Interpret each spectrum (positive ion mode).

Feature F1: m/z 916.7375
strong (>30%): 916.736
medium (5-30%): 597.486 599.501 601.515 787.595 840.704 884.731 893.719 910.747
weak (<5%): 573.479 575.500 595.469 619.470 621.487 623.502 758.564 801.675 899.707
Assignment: Neutral losses: NH3 to 899.707. Best ion formula, uncertain: C59H98NO6+. RT = 9.7 min

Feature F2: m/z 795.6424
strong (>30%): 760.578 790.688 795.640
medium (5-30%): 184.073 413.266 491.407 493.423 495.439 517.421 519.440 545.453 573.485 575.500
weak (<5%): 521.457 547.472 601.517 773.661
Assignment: Best ion formula, uncertain: C49H88NaO6+. Much of the strong signal is not assigned to this ion. RT = 9.7 min

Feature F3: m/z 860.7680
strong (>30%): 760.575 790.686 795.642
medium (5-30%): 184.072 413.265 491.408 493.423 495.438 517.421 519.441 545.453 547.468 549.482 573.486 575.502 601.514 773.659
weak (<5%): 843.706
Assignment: Best ion formula, uncertain: C54H102NO6+. RT = 9.7 min

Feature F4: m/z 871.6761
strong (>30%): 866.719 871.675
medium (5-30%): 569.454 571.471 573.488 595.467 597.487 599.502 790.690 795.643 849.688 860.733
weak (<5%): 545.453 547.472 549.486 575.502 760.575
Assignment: Best ion formula, uncertain: C55H92NaO6+. Much of the strong signal is not assigned to this ion. RT = 9.7 min

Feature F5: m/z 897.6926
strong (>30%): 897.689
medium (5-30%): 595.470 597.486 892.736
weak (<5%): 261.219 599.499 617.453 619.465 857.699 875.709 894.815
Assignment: Ion C57H94NaO6+, likely [M+Na]+ of C57H94O6; structure open. RT = 9.7 min

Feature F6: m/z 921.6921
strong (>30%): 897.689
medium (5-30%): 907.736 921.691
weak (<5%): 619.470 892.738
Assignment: Composition C59H94NaO6+; not identified further. This ion alone may not settle the call. RT = 9.7 min

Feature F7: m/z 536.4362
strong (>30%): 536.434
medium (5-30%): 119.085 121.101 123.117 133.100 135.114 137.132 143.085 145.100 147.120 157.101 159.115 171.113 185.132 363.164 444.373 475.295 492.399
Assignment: Small ions: 143.085 C11H11+, 137.132 C10H17+, 123.117 C9H15+, 121.101 C9H13+. RT = 9.7 min

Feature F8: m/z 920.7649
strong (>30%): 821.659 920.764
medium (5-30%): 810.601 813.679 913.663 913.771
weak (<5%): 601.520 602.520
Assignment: Ion C59H102NO6+, likely [M+NH4]+ of C59H98O6; structure open. RT = 9.7 min

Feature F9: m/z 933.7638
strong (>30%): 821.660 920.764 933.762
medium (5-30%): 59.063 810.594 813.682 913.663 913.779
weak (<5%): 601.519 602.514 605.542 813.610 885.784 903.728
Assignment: Best ion formula, uncertain: C59H101N2O6+. This ion alone may not settle the call. RT = 9.7 min

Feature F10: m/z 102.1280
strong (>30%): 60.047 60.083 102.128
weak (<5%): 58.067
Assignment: Best ion formula, uncertain: C6H16N+. RT = 9.8 min

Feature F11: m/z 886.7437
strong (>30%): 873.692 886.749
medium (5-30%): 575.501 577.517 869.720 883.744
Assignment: Composition C55H100NO7+; not identified further. A better scan would help confirm this. Much of the strong signal is not assigned to this ion. RT = 9.8 min

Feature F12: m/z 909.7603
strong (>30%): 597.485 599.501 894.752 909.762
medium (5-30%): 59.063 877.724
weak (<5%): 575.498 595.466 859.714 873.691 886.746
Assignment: Composition C57H101N2O6+; not identified further. This ion alone may not settle the call. RT = 9.8 min

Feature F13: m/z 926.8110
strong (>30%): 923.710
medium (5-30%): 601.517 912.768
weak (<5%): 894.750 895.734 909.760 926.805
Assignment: Best ion formula, uncertain: C59H108NO6+. Much of the strong signal is not assigned to this ion. RT = 9.8 min

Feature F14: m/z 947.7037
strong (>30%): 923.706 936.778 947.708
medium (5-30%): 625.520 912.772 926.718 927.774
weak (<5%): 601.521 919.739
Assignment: Best ion formula, uncertain: C61H96NaO6+. A better scan would help confirm this. RT = 9.8 min

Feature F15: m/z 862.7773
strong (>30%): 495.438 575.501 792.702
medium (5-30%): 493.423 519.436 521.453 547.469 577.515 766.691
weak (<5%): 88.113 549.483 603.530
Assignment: Composition C54H104NO6+; not identified further. Likely class: Glycerolipids. A better scan would help confirm this. RT = 9.9 min

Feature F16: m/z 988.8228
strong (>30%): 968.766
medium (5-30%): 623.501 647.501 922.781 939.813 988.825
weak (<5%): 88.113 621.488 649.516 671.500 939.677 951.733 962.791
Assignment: Fragments: 922.781 C59H104NO6+, 647.501 C43H67O4+, 623.501 C41H67O4+. Best ion formula, uncertain: C64H110NO6+. Much of the strong signal is not assigned to this ion. RT = 9.9 min

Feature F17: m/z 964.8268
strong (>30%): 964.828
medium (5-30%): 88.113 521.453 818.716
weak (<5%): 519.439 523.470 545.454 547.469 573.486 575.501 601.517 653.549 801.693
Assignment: Main product ions: 818.716 C51H96NO6+, 601.517 C39H69O4+, 573.486 C37H65O4+. Best ion formula, uncertain: C62H110NO6+. RT = 10.0 min

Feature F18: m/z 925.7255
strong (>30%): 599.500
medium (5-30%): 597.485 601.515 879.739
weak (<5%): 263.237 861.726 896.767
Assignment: Best ion formula, uncertain: C59H98NaO6+. RT = 10.1 min

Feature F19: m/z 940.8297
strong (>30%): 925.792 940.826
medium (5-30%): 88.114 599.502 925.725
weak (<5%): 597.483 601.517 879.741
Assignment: Composition C60H110NO6+; not identified further. A better scan would help confirm this. RT = 10.1 min

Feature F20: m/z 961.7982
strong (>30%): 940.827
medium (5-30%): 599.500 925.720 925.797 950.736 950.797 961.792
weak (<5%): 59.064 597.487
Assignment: Composition C61H105N2O6+; not identified further. This ion alone may not settle the call. Much of the strong signal is not assigned to this ion. RT = 10.1 min

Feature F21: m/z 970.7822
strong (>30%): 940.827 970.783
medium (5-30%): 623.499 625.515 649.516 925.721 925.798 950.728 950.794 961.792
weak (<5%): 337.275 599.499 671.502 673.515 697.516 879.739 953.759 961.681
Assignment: Neutral losses: C2H7N to 925.721. Fragments: 925.721 C61H97O6+, 625.515 C41H69O4+. Composition C63H104NO6+; not identified further. RT = 10.1 min

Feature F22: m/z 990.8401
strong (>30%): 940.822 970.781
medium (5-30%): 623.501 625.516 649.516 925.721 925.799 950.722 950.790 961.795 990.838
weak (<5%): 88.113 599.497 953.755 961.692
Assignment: Best ion formula, uncertain: C64H112NO6+. A better scan would help confirm this. Much of the strong signal is not assigned to this ion. RT = 10.1 min

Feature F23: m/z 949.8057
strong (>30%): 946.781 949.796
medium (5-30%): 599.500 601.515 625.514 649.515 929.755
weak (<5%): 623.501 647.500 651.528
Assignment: Best ion formula, uncertain: C61H106NO6+. What was isolated is the M+1 isotope of that ion. RT = 10.1 min

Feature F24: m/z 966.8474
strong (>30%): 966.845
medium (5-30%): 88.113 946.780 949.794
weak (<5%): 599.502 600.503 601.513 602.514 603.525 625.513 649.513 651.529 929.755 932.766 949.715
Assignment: Fragment formulas: 601.513 C39H69O4+, 599.502 C39H67O4+. Best ion formula, uncertain: C62H112NO6+. RT = 10.1 min

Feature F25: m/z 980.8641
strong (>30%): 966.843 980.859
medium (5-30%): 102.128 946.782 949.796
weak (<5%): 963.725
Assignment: Best ion formula, uncertain: C63H114NO6+. A better scan would help confirm this. RT = 10.1 min

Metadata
Species: Homo sapiens
Study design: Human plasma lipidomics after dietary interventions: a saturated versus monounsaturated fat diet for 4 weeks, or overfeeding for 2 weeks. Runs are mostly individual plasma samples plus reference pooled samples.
Material: plasma
Title: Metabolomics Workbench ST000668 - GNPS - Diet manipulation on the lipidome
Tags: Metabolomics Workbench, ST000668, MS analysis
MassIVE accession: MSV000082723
